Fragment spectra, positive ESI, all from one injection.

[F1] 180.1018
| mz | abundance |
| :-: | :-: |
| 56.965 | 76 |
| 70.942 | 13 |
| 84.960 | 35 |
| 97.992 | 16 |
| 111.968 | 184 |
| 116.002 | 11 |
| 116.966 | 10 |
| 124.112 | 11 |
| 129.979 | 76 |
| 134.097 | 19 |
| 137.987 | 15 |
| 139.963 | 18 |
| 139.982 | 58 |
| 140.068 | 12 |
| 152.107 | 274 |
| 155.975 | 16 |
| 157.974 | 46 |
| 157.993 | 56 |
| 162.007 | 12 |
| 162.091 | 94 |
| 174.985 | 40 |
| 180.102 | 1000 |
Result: Tentatively fusaric acid, CCCCc1ccc(C(=O)O)nc1 (C10H13NO2, [M+H]+). Elutes at 126 s.

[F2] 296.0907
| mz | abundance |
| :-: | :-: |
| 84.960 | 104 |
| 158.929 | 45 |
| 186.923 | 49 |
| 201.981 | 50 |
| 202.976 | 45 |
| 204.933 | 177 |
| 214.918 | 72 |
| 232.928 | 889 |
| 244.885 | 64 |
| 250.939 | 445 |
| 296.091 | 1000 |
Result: Reads as inorganic or metal-containing ion. (p = 0.80). Elutes at 129 s.

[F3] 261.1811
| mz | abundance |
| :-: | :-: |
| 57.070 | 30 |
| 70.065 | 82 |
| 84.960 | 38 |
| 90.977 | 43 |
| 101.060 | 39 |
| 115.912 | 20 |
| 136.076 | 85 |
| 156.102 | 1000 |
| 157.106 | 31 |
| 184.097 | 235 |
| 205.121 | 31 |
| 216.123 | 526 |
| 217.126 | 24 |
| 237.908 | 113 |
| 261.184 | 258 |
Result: Ion formula probably C12H25N2O4+. (p = 0.64). Elutes at 129 s.
Peaks:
  216.123 C10H18NO4+ (loss of C2H7N)
  184.097 C9H14NO3+ (loss of C3H11NO)
  156.102 C8H14NO2+
  136.076 C8H10NO+
  70.065 C4H8N+

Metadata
MS platform: Q Exactive
Preparation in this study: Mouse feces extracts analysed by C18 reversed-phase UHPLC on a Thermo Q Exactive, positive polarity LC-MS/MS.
Run details: run type: standard
Data set: SEED - Fpr1
MassIVE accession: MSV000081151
